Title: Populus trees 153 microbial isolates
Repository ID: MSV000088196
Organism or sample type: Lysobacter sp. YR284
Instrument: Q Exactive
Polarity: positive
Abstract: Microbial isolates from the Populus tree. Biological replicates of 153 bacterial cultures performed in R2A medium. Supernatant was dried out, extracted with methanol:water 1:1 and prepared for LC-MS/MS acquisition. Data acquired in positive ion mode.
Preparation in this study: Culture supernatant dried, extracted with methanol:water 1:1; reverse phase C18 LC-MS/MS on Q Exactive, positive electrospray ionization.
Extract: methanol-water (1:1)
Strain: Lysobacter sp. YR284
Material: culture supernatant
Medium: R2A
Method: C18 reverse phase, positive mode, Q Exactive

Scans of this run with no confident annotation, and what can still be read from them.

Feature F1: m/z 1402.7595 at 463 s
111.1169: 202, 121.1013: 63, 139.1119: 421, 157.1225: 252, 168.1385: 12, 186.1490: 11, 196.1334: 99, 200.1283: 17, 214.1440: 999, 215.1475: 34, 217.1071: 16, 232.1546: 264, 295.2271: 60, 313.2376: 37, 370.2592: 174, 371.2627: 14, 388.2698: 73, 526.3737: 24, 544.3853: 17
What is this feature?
By mass alone: 157.1225 C9H17O2+, 139.1119 C9H15O+, 121.1013 C9H13+, 111.1169 C8H15+.

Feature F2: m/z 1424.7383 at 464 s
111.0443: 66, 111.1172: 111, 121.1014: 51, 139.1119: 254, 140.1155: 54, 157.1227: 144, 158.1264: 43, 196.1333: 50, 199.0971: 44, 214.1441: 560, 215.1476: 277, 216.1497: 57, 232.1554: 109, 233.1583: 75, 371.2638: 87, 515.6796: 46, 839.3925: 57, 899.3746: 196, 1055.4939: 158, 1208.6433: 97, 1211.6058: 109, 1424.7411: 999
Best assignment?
By mass alone: 157.1227 C9H17O2+, 139.1119 C9H15O+, 121.1014 C9H13+, 111.1172 C8H15+, 111.0443 C6H7O2+.

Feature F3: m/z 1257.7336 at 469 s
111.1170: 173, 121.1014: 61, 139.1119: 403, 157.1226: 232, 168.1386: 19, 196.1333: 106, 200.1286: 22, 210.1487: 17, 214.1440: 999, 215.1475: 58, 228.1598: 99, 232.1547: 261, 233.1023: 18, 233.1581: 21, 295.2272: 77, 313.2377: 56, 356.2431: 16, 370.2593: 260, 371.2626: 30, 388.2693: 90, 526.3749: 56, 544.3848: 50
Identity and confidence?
By mass alone: 157.1226 C9H17O2+, 139.1119 C9H15O+, 121.1014 C9H13+, 111.1170 C8H15+.
